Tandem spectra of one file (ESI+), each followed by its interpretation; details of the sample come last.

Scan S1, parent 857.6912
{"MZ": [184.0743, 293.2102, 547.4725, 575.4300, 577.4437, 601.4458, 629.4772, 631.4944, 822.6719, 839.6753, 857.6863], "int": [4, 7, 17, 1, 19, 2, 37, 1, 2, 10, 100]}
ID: Ion formula probably C53H93O8+. This ion alone may not settle the call. (p = 0.74). It comes off at 8.3 min.
Annotated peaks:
  m/z 184.0743 C9H12O4+•
  m/z 547.4725 C35H63O4+
  m/z 601.4458 C37H61O6+
  m/z 629.4772 C39H65O6+
  m/z 839.6753 C53H91O7+ (H2O lost)
  m/z 857.6863 precursor

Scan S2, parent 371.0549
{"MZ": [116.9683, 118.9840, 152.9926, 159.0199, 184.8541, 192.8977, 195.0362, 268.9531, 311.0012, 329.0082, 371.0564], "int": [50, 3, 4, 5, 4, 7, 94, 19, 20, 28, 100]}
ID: Likely metal adduct ion. (p = 0.78). It comes off at 7.9 min.

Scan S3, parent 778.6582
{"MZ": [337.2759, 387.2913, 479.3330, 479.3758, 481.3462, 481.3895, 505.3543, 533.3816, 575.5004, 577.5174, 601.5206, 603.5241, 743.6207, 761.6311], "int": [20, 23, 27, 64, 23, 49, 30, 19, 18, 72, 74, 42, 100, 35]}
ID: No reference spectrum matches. Formula: undetermined. Precursor loses NH3 to 761.6311, H2O + NH3 to 743.6207. It comes off at 7.8 min.

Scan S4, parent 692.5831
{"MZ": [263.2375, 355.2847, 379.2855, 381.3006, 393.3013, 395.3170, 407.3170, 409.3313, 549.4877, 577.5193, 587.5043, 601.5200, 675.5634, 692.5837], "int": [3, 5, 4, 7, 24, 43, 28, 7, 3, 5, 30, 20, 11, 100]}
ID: Ion formula probably C42H78NO6+. It comes off at 8.4 min.
Annotated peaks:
  m/z 263.2375 C18H31O+
  m/z 355.2847 C21H39O4+
  m/z 379.2855 C23H39O4+
  m/z 381.3006 C23H41O4+
  m/z 393.3013 C24H41O4+
  m/z 395.3170 C24H43O4+
  m/z 407.3170 C25H43O4+
  m/z 409.3313 C25H45O4+
  m/z 549.4877 C35H65O4+
  m/z 577.5193 C37H69O4+
  m/z 587.5043 C38H67O4+
  m/z 601.5200 C39H69O4+ (C3H9NO2 lost)
  m/z 692.5837 precursor

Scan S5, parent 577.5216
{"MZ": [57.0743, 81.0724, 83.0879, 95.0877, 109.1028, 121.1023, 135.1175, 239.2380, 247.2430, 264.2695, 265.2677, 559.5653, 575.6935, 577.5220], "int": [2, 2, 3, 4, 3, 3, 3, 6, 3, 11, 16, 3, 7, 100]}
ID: The ion is C37H69O4+. This scan alone may not settle the call. It comes off at 7.9 min.

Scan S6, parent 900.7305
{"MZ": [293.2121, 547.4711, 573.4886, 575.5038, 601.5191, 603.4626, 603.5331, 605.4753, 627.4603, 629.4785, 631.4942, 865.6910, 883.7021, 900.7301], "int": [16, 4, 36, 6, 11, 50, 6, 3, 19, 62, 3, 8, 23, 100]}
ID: Ion formula probably C55H98NO8+. It comes off at 8.3 min.
Annotated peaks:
  m/z 293.2121 C18H29O3+
  m/z 547.4711 C35H63O4+
  m/z 573.4886 C37H65O4+
  m/z 575.5038 C37H67O4+
  m/z 601.5191 C39H69O4+
  m/z 603.4626 C37H63O6+
  m/z 629.4785 C39H65O6+
  m/z 631.4942 C39H67O6+
  m/z 865.6910 C55H93O7+ (H2O + NH3 lost)
  m/z 883.7021 C55H95O8+ (NH3 lost)
  m/z 900.7301 precursor

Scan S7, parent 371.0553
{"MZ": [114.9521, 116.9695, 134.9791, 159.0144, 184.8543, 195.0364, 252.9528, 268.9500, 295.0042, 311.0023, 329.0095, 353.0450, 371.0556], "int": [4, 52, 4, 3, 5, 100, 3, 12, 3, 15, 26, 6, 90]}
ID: Likely metal adduct ion. (p = 0.78). It comes off at 8.4 min.

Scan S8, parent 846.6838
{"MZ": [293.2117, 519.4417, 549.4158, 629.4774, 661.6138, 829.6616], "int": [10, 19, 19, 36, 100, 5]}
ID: Ion formula probably C51H92NO8+. It comes off at 7.9 min.
Annotated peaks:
  m/z 293.2117 C18H29O3+
  m/z 519.4417 C33H59O4+
  m/z 549.4158 C33H57O6+
  m/z 629.4774 C39H65O6+
  m/z 661.6138 C43H81O4+
  m/z 829.6616 C51H89O8+ (NH3 lost)

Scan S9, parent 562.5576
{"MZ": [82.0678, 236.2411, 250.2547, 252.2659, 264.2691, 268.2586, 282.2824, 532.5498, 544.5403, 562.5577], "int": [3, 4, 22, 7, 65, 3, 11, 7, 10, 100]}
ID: The ion is C37H72NO2+. Class: Sphingolipids. This scan alone may not settle the call. (p = 0.98). It comes off at 7.7 min.
Annotated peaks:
  m/z 250.2547 C17H32N+
  m/z 264.2691 C18H34N+
  m/z 562.5577 precursor

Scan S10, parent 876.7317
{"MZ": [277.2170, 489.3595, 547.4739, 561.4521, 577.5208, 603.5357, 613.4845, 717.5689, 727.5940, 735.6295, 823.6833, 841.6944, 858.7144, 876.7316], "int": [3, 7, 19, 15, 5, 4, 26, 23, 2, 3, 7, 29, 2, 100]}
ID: Ion formula probably C53H98NO8+. It comes off at 8.1 min.
Annotated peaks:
  m/z 277.2170 C18H29O2+
  m/z 489.3595 C30H49O5+
  m/z 547.4739 C35H63O4+
  m/z 561.4521 C35H61O5+
  m/z 577.5208 C37H69O4+
  m/z 603.5357 C39H71O4+
  m/z 717.5689 C44H77O7+
  m/z 823.6833 C53H91O6+ (2 H2O + NH3 lost)
  m/z 841.6944 C53H93O7+ (H2O + NH3 lost)
  m/z 876.7316 precursor

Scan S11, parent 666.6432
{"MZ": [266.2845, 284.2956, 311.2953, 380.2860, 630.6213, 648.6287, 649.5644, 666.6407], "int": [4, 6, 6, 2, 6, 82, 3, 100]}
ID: Tentatively the lipid Cer 42:1;O3 (C42H83NO4, [M+H]+). (p = 0.58). It comes off at 7.9 min.
Annotated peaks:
  m/z 266.2845 C18H36N+
  m/z 284.2956 C18H38NO+
  m/z 311.2953 C20H39O2+
  m/z 630.6213 C42H80NO2+ (2 H2O lost)
  m/z 648.6287 C42H82NO3+ (H2O lost)
  m/z 666.6407 precursor

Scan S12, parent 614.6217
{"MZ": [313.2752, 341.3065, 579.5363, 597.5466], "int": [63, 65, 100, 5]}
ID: Ion formula probably C42H80NO+. This ion alone may not settle the call. Some main peaks are unassigned, so the spectrum may be mixed. It comes off at 8.4 min.

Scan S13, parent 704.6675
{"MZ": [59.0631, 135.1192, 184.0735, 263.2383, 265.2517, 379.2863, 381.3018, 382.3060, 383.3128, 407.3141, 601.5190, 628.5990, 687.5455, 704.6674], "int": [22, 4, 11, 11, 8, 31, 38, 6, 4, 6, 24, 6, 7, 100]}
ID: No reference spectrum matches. Formula: undetermined. It comes off at 8.1 min.

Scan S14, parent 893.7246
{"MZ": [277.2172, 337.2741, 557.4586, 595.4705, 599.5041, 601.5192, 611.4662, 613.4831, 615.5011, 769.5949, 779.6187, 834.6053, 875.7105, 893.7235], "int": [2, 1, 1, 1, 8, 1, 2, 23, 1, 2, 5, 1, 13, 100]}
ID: Ion formula probably C57H97O7+. It comes off at 8.3 min.
Annotated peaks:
  m/z 277.2172 C18H29O2+
  m/z 599.5041 C39H67O4+
  m/z 611.4662 C39H63O5+
  m/z 613.4831 C39H65O5+
  m/z 615.5011 C39H67O5+
  m/z 779.6187 C50H83O6+
  m/z 875.7105 C57H95O6+ (H2O lost)
  m/z 893.7235 precursor

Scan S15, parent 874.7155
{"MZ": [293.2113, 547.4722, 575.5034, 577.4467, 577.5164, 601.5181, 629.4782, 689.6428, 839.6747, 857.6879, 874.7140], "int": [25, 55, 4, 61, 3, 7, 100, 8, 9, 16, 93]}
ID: Ion formula probably C53H96NO8+. It comes off at 8.3 min.
Annotated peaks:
  m/z 293.2113 C18H29O3+
  m/z 547.4722 C35H63O4+
  m/z 575.5034 C37H67O4+
  m/z 577.4467 C35H61O6+
  m/z 601.5181 C39H69O4+
  m/z 629.4782 C39H65O6+
  m/z 689.6428 C45H85O4+
  m/z 839.6747 C53H91O7+ (H2O + NH3 lost)
  m/z 857.6879 C53H93O8+ (NH3 lost)
  m/z 874.7140 precursor

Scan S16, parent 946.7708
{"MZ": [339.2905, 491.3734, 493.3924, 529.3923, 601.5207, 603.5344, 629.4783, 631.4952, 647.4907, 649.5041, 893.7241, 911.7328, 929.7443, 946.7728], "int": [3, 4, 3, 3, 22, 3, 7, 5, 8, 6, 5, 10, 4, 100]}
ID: Ion formula probably C57H104NO9+. It comes off at 8.4 min.
Annotated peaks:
  m/z 339.2905 C21H39O3+
  m/z 491.3734 C30H51O5+
  m/z 529.3923 C33H53O5+
  m/z 601.5207 C39H69O4+
  m/z 603.5344 C39H71O4+
  m/z 629.4783 C39H65O6+
  m/z 631.4952 C39H67O6+
  m/z 647.4907 C39H67O7+
  m/z 649.5041 C39H69O7+
  m/z 893.7241 C57H97O7+ (2 H2O + NH3 lost)
  m/z 911.7328 C57H99O8+ (H2O + NH3 lost)
  m/z 929.7443 C57H101O9+ (NH3 lost)
  m/z 946.7728 precursor

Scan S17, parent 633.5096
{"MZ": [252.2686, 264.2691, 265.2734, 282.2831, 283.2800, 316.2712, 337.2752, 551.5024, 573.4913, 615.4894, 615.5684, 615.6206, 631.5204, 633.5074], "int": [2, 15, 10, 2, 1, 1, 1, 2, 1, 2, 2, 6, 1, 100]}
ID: Ion formula probably C37H70NaO6+. This ion alone may not settle the call. It comes off at 8.4 min.

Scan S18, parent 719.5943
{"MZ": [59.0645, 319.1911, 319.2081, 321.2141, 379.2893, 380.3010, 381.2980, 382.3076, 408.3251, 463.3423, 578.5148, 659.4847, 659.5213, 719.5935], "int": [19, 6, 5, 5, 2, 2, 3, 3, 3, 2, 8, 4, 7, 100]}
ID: Ion formula probably C43H79N2O6+. This ion alone may not settle the call. (p = 0.53). It comes off at 8.2 min.
Annotated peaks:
  m/z 319.1911 C19H27O4+
  m/z 319.2081 C23H27O+
  m/z 379.2893 C26H37NO+•
  m/z 380.3010 C19H42NO6+
  m/z 381.2980 C18H41N2O6+
  m/z 408.3251 C25H44O4+•
  m/z 463.3423 C28H47O5+
  m/z 578.5148 C36H68NO4+
  m/z 719.5935 precursor

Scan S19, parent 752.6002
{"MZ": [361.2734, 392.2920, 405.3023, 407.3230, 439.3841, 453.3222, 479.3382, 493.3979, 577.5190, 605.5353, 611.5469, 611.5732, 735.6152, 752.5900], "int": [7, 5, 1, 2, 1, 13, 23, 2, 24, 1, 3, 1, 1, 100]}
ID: Ion formula probably C44H82NO8+. It comes off at 8.1 min.
Annotated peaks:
  m/z 361.2734 C23H37O3+
  m/z 392.2920 C24H40O4+•
  m/z 405.3023 C25H41O4+
  m/z 453.3222 C26H45O6+
  m/z 479.3382 C28H47O6+
  m/z 577.5190 C37H69O4+
  m/z 605.5353 C35H73O7+

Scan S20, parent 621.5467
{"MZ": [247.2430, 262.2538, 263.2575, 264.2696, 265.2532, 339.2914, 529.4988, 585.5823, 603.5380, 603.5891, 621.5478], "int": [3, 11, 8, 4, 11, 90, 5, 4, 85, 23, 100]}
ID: Ion formula probably C39H73O5+. Class: Glycerolipids. (p = 0.85). It comes off at 8.0 min.
Annotated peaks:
  m/z 265.2532 C18H33O+
  m/z 339.2914 C21H39O3+
  m/z 529.4988 C36H65O2+ (C3H8O3 lost)
  m/z 603.5380 C39H71O4+ (H2O lost)
  m/z 621.5478 precursor

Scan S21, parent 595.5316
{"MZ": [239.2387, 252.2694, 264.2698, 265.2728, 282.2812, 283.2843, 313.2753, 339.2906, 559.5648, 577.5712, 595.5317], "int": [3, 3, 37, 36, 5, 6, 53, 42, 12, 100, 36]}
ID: Ion formula probably C37H71O5+. Some main peaks are unassigned, so the spectrum may be mixed. It comes off at 7.9 min.

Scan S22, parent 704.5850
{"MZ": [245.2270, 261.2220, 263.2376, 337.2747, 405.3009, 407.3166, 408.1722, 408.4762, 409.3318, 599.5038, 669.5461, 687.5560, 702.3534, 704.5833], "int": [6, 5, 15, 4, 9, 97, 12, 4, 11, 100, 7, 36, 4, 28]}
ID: Likely formula C43H74O6 ([M+NH4]+, ion C43H78NO6+). Class: Glycerolipids. (p = 0.95). It comes off at 8.2 min.
Annotated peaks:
  m/z 245.2270 C18H29+
  m/z 261.2220 C18H29O+
  m/z 263.2376 C18H31O+
  m/z 337.2747 C21H37O3+
  m/z 405.3009 C25H41O4+
  m/z 407.3166 C25H43O4+
  m/z 409.3318 C25H45O4+
  m/z 599.5038 C39H67O4+
  m/z 669.5461 C43H73O5+ (H2O + NH3 lost)
  m/z 687.5560 C43H75O6+ (NH3 lost)
  m/z 704.5833 precursor

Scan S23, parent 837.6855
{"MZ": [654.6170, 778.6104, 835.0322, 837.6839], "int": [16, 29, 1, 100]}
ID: Likely formula C47H95N2O6P ([M+Na]+, ion C47H95N2NaO6P+). (p = 0.90). It comes off at 8.2 min.
Annotated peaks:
  m/z 778.6104 C44H86NNaO6P+ (C3H9N lost)
  m/z 837.6839 precursor

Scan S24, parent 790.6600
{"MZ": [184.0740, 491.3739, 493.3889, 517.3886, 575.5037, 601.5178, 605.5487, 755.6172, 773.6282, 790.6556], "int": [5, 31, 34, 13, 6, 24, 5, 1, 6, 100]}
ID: Ion formula probably C48H88NO7+. It comes off at 8.2 min.
Annotated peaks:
  m/z 184.0740 C9H12O4+•
  m/z 491.3739 C30H51O5+
  m/z 493.3889 C30H53O5+
  m/z 517.3886 C32H53O5+
  m/z 575.5037 C37H67O4+
  m/z 601.5178 C39H69O4+
  m/z 755.6172 C48H83O6+ (H2O + NH3 lost)
  m/z 773.6282 C48H85O7+ (NH3 lost)
  m/z 790.6556 precursor

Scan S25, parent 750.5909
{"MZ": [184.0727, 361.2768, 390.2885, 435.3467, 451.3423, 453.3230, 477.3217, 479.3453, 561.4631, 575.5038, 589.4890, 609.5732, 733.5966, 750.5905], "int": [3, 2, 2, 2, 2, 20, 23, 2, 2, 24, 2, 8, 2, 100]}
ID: Ion formula probably C44H80NO8+. (p = 0.54). It comes off at 7.8 min.
Annotated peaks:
  m/z 184.0727 C9H12O4+•
  m/z 435.3467 C27H47O4+
  m/z 451.3423 C27H47O5+
  m/z 453.3230 C26H45O6+
  m/z 477.3217 C28H45O6+
  m/z 575.5038 C37H67O4+
  m/z 750.5905 precursor

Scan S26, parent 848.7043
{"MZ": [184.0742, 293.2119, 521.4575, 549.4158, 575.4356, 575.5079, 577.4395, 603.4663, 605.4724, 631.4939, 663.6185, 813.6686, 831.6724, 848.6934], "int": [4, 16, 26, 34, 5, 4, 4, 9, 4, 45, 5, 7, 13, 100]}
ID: Ion formula probably C51H94NO8+. It comes off at 8.2 min.
Annotated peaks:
  m/z 293.2119 C18H29O3+
  m/z 521.4575 C33H61O4+
  m/z 549.4158 C33H57O6+
  m/z 603.4663 C37H63O6+
  m/z 631.4939 C39H67O6+
  m/z 831.6724 C51H91O8+ (NH3 lost)
  m/z 848.6934 precursor

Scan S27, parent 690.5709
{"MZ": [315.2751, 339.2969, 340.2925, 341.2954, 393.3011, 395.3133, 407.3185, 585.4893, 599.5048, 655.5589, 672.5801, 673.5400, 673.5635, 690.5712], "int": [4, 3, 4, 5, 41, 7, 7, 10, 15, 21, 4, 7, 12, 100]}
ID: Ion formula probably C42H76NO6+. This scan alone may not settle the call. (p = 0.78). It comes off at 8.0 min.
Annotated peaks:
  m/z 393.3011 C24H41O4+
  m/z 407.3185 C25H43O4+
  m/z 585.4893 C38H65O4+
  m/z 599.5048 C39H67O4+ (C3H9NO2 lost)
  m/z 673.5400 C42H73O6+ (NH3 lost)
  m/z 673.5635 C42H75NO5+•
  m/z 690.5712 precursor

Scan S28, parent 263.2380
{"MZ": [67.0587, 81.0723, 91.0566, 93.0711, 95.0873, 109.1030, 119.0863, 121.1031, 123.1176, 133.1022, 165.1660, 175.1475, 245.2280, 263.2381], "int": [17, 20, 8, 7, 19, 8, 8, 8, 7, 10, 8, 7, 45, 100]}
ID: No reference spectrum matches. Formula: undetermined. Precursor loses H2O to 245.2280. Low-mass fragments fit 133.1022 C10H13+, 123.1176 C9H15+, 119.0863 C9H11+. It comes off at 8.1 min.

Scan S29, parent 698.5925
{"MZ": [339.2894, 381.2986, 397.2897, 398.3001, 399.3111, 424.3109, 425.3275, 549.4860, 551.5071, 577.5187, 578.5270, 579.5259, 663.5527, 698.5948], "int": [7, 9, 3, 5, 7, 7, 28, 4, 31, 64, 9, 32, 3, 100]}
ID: Ion formula probably C41H80NO7+. Class: Glycerolipids. (p = 0.88). It comes off at 8.0 min.
Annotated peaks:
  m/z 339.2894 C21H39O3+
  m/z 399.3111 C23H43O5+
  m/z 425.3275 C25H45O5+
  m/z 577.5187 C37H69O4+
  m/z 698.5948 precursor

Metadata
Source given for the study: Homo sapiens/Rattus norvegicus
Sample metadata: method: QTOF positive mode
Title: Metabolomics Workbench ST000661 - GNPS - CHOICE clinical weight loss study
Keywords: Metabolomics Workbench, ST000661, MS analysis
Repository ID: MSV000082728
